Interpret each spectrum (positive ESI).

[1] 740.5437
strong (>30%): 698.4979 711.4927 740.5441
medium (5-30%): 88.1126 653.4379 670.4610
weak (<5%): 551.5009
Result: Losses from the precursor: C3H6 to 698.4979. Small ions: 88.1126 C5H14N+. No formula scored well. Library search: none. It comes off at 5.7 min.

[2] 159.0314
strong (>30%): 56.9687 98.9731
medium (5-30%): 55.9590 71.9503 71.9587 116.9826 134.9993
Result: Likely inorganic or metal-containing ion. (p = 0.80). It comes off at 1.1 min.

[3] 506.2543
strong (>30%): 489.2250 [C30H33O6+ loss of NH3]
medium (5-30%): 249.1103 [C14H17O4+] 369.1690 [C22H25O5+] 383.1492 [C22H23O6+] 506.2489 [C30H36NO6+ (precursor)]
weak (<5%): 105.0699 [C8H9+] 119.0487 [C8H7O+]
Result: Ion formula probably C30H36NO6+. (p = 0.57). It comes off at 1.6 min.

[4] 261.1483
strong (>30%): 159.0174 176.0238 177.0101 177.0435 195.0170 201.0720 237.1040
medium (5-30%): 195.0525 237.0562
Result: Ion formula probably C16H21O3+. This ion alone may not settle the call. It comes off at 4.8 min.

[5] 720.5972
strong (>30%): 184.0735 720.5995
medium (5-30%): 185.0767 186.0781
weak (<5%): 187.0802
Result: Candidate ion formulas, none certain: C39H83N3O6P+ 0.42. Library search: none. It comes off at 6.4 min.

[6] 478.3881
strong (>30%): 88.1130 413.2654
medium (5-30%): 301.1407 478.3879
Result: Ion formula probably C29H52NO4+. A better scan would help confirm this. Much of the strong signal is not assigned to this ion. It comes off at 6.8 min.

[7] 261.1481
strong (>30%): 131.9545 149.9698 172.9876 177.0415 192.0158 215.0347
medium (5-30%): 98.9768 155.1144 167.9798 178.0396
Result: Ion formula probably C16H21O3+. This ion alone may not settle the call. Much of the strong signal is not assigned to this ion. It comes off at 8.6 min.

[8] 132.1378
strong (>30%): 132.1381 [C7H18NO+ (precursor)]
medium (5-30%): 58.0680 86.0965 [C5H12N+ loss of C2H6O]
weak (<5%): 55.0311 62.9347 71.9419 72.0807 [C4H10N+ loss of C3H8O] 100.1174 114.1267 [C7H16N+ loss of H2O] 115.1334
Result: Ion C7H18NO+, likely [M+H]+ of C7H17NO; structure open. Likely class: Organonitrogen compounds. (p = 0.88). It comes off at 8.7 min.

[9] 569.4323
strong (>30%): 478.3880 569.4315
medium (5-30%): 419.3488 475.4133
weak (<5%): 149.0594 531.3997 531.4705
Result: Ion formula probably C35H62KO3+. This ion alone may not settle the call. It comes off at 8.2 min.

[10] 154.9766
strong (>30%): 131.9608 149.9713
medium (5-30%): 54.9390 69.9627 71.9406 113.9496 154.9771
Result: Likely inorganic or metal-containing ion. (p = 0.80). It comes off at 9.6 min.

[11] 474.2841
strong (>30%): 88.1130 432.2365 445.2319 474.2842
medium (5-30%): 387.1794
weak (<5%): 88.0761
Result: Losses from the precursor: C3H6 to 432.2365. Small ions: 88.1130 C5H14N+. No formula scored well. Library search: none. It comes off at 0.5 min.

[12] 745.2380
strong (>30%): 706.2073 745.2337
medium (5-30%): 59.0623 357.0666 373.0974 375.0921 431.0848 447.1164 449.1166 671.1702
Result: Candidate ion formulas, none certain: C36H41O17+ 0.08. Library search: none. It comes off at 4.8 min.

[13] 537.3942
strong (>30%): 413.2660 [C26H37O4+] 537.3939 [C35H53O4+ (precursor)]
medium (5-30%): 149.0229 [C8H5O3+] 209.0810 [C11H13O4+] 301.1407 [C18H21O4+] 391.2842 [C24H39O4+] 449.3389 [C31H45O2+ loss of C4H8O2] 449.3648 [C28H49O4+ loss of C7H4]
weak (<5%): 279.1589 [C16H23O4+]
Result: Ion formula probably C35H53O4+. A better scan would help confirm this. (p = 0.75). It comes off at 8.0 min.

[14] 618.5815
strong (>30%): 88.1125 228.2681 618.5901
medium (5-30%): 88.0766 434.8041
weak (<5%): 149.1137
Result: Candidate ion formulas, none certain: C40H76NO3+ 0.78. If C40H76NO3+: peaks explained: 228.2681 C15H34N+, 88.1125 C5H14N+, 88.0766 C4H10NO+. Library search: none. It comes off at 8.3 min.

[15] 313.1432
strong (>30%): 91.0542 [C7H7+] 149.0236 [C8H5O3+]
medium (5-30%): 59.0615 65.0388 [C5H5+] 205.0864 [C12H13O3+]
Result: [M+H]+ of C19H20O4; probably Benzyl butyl phthalate, CCCCOC(=O)c1ccccc1C(=O)OCc1ccccc1 or a near isomer. Likely class: Benzene and substituted derivatives. (p = 0.80). It comes off at 2.4 min.
Structure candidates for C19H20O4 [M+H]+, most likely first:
  44% Benzyl butyl phthalate, CCCCOC(=O)c1ccccc1C(=O)OCc1ccccc1
  56% none of these

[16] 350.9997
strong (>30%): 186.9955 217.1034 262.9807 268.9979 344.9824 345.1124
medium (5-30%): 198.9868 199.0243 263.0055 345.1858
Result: Likely salt cluster ion: C8H12O8Na5+. A better scan would help confirm this. (p = 0.86). It comes off at 0.4 min.

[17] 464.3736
strong (>30%): 74.0969 [C4H12N+] 149.0232 [C8H5O3+] 391.2841 [C24H39O4+ loss of C4H11N]
medium (5-30%): 150.0246 167.0335 [C8H7O4+] 209.0778 436.3331 436.3611 449.2876 449.3444
Result: Ion formula probably C28H50NO4+. A better scan would help confirm this. (p = 0.82). It comes off at 9.5 min.

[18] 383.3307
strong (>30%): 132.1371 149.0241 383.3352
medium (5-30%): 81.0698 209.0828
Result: Small ions: 132.1371 C7H18NO+, 81.0698 C6H9+. No formula scored well. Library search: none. It comes off at 7.9 min.

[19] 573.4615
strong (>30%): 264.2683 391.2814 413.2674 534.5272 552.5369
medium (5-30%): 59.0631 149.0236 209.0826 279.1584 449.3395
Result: The ion is C35H66KO3+. This ion alone may not settle the call. Much of the strong signal is not assigned to this ion. It comes off at 7.8 min.

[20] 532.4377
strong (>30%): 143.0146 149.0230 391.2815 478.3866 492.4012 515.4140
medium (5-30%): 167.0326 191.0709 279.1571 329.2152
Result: Losses from the precursor: NH3 to 515.4140. Candidate ion formulas, none certain: C30H62NO4S+ 0.16. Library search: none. It comes off at 10.6 min.

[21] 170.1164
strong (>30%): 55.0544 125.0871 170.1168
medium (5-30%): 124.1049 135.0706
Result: Ion formula probably C9H16NO2+. It comes off at 0.4 min.

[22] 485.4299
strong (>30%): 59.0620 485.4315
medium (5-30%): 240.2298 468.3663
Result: The ion is C28H57N2O4+. This ion alone may not settle the call. Much of the strong signal is not assigned to this ion. It comes off at 5.6 min.

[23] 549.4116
strong (>30%): 355.2817 383.3142 391.2815 [C22H40NaO4+] 436.3421 544.4573 549.4095 [C31H58NaO6+ (precursor)]
medium (5-30%): 149.0221 279.1615 327.2546 [C19H35O4+] 544.1275
Result: Ion formula probably C31H58NaO6+. (p = 0.58). It comes off at 6.7 min.

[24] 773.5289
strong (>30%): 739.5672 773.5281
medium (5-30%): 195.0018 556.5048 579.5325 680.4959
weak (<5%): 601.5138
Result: Ion formula probably C40H79NaO10P+. It comes off at 6.2 min.

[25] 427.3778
strong (>30%): 203.1260 [C10H19O4+] 427.3755 [C26H51O4+ (precursor)]
medium (5-30%): 88.1121 139.1117 [C9H15O+] 315.2540 [C18H35O4+]
weak (<5%): 385.0439
Result: Ion C26H51O4+, likely [M+H]+ of C26H50O4; structure open. (p = 0.83). It comes off at 5.4 min.
Structure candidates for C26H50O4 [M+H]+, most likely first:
  30% Dioctyl sebacate, CCCCCCCCOC(=O)CCCCCCCCC(=O)OCCCCCCCC
  3% dioctan-2-yl decanedioate, CCCCCCC(C)OC(=O)CCCCCCCCC(=O)OC(C)CCCCCC
  67% none of these

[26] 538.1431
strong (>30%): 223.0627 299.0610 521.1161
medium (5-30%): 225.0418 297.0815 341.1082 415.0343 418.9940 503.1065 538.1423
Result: Likely siloxane background ion. (p = 0.95). It comes off at 4.7 min.

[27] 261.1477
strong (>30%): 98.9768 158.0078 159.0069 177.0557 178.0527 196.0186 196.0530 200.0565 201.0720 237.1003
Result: The ion is C16H21O3+. This ion alone may not settle the call. It comes off at 6.7 min.

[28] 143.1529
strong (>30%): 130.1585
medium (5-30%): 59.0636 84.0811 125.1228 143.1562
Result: Small ions: 84.0811 C5H10N+. No formula scored well. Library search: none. It comes off at 10.7 min.

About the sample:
Sample: run type: pooled QC
Title: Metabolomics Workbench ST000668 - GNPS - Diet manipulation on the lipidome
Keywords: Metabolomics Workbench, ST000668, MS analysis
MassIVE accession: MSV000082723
